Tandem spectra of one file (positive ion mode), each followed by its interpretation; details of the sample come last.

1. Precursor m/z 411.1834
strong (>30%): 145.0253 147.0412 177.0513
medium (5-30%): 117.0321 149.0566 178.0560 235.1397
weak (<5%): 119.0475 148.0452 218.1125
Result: Formula candidates: C20H26F3N4S+ (100% of fragment height). If right, neutral C20H25F3N4S, [M+H]+. If C20H26F3N4S+: peaks explained: 235.1397 C11H18F3N2+, 177.0513 C11H7F2+, 149.0566 C7H8F3+, 147.0412 C7H6F3+, 145.0253 C7H4F3+. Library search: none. RT 3.9 min.

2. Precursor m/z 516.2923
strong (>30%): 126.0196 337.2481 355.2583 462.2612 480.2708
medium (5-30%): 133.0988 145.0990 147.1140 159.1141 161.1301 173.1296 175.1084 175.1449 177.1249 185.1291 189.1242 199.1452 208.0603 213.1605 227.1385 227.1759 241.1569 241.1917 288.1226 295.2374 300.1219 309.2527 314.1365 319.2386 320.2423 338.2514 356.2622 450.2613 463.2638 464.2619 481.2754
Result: Tentative composition C26H44NO7S+. The selected precursor is its M+2 isotope peak. RT 4.0 min.

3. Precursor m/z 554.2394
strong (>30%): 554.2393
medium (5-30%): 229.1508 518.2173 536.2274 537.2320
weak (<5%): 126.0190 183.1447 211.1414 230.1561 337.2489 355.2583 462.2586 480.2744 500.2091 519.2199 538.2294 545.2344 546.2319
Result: Mass differences fit H2O to 536.2274, 2 H2O to 518.2173. Fragments with one fitting formula: 126.0190 C5H4NO3+. Formula: undetermined. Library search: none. RT 4.0 min.

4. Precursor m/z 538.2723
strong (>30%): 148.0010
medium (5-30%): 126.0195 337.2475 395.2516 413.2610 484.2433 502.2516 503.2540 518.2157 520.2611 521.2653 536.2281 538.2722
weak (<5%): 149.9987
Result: Mass differences fit H2O to 520.2611, 2 H2O to 502.2516. Formula: undetermined. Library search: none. RT 4.0 min.

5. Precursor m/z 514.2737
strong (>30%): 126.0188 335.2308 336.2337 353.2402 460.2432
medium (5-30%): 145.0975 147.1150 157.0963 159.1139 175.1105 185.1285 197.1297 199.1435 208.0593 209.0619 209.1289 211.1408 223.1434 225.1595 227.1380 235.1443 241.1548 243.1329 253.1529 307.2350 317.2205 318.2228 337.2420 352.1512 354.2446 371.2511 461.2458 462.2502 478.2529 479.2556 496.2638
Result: Mass differences fit 2 H2O to 478.2529. Fragments with one fitting formula: 126.0188 C5H4NO3+. Formula: undetermined. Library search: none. RT 4.1 min.

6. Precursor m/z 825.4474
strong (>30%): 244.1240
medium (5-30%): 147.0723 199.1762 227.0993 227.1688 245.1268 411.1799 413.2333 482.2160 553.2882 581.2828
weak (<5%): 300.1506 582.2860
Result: Tentatively Davunetide, CCC(C)C(NC(=O)C(CO)NC(=O)C(NC(=O)C1CCCN1C(=O)C(C)NC(=O)C(N)CC(N)=O)C(C)C)C(=O)N1CCCC1C(=O)NC(CCC(N)=O)C(=O)O or a related isomer (C36H60N10O12, [M+H]+). RT 4.1 min.
Chance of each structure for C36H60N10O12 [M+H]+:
- 0.68 Davunetide, CCC(C)C(NC(=O)C(CO)NC(=O)C(NC(=O)C1CCCN1C(=O)C(C)NC(=O)C(N)CC(N)=O)C(C)C)C(=O)N1CCCC1C(=O)NC(CCC(N)=O)C(=O)O
- 0.32 something else

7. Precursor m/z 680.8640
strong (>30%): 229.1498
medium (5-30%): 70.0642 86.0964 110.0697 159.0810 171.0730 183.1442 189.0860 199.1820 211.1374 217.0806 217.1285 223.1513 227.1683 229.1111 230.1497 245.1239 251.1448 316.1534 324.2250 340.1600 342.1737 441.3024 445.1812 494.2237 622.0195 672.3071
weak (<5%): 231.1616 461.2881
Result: Fragments with one fitting formula: 86.0964 C5H12N+, 70.0642 C4H8N+. Formula: undetermined. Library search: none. RT 4.2 min.

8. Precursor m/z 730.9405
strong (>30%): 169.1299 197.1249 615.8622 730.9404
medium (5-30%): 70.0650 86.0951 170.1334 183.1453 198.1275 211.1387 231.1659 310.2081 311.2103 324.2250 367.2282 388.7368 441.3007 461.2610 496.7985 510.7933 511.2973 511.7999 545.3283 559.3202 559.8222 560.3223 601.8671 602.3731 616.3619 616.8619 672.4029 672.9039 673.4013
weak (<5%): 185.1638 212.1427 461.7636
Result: Fragments with one fitting formula: 86.0951 C5H12N+, 70.0650 C4H8N+. Formula: undetermined. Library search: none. RT 4.4 min.

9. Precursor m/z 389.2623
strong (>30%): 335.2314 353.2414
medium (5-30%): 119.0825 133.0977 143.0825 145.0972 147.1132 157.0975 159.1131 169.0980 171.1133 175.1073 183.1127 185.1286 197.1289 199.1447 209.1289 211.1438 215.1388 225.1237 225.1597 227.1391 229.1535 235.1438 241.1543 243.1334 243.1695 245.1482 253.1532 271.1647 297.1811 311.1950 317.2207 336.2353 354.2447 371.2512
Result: Mass differences fit H2O to 371.2512, 2 H2O to 353.2414. Formula candidates: C19H37N2O6+ (87% of fragment height). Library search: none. RT 4.9 min.

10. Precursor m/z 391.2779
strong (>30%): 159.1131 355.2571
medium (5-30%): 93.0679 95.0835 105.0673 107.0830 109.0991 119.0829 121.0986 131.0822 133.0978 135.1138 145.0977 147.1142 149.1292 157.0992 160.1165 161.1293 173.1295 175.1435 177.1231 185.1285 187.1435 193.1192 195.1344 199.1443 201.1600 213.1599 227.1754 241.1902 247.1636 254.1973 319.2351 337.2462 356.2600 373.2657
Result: Mass differences fit H2O to 373.2657, 2 H2O to 355.2571, 3 H2O to 337.2462. Formula: undetermined. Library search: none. RT 4.9 min.

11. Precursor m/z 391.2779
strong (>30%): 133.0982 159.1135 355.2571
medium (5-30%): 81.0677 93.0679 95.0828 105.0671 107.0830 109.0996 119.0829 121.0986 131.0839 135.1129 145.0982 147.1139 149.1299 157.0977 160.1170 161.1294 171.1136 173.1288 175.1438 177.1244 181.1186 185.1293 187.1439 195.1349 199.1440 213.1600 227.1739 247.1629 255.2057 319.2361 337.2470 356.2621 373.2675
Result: Mass differences fit H2O to 373.2675, 2 H2O to 355.2571. Formula: undetermined. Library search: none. RT 5.0 min.

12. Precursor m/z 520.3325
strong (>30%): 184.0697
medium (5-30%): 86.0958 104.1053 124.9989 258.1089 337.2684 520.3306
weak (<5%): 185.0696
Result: Fragments with one fitting formula: 104.1053 C5H14NO+, 86.0958 C5H12N+. Commonly read as 104.1053 (choline), though other structures fit. Formula: undetermined. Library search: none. RT 6.3 min.

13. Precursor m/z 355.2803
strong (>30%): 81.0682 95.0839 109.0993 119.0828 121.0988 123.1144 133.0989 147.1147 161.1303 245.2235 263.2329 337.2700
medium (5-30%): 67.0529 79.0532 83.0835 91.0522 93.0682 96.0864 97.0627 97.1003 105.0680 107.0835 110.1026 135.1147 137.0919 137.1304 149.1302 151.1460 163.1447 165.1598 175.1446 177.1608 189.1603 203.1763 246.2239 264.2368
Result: Fragments with one fitting formula: 97.1003 C7H13+. Formula: undetermined. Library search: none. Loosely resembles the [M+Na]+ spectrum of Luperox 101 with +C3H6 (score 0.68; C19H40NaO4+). RT 7.6 min.

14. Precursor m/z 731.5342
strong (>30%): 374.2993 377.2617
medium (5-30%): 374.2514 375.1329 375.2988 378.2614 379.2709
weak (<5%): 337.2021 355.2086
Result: Formula candidates: C39H76N2O8P+ (100% of fragment height). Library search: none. RT 7.7 min.

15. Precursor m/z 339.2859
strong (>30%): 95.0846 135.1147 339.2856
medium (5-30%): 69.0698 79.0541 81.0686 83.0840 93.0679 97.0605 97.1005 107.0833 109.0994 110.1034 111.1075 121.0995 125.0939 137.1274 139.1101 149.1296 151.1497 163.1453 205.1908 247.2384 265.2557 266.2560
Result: Fragments with one fitting formula: 97.1005 C7H13+, 95.0846 C7H11+, 83.0840 C6H11+, 79.0541 C6H7+, 69.0698 C5H9+. Formula: undetermined. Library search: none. RT 8.0 min.

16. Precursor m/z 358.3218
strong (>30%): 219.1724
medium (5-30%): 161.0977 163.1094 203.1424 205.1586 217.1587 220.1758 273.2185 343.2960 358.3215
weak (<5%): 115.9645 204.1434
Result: Formula candidates: C23H40N3+ (53% of fragment height). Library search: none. RT 10.3 min.

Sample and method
Organism or sample type: Mus musculus
Mass spectrometer: impact
Study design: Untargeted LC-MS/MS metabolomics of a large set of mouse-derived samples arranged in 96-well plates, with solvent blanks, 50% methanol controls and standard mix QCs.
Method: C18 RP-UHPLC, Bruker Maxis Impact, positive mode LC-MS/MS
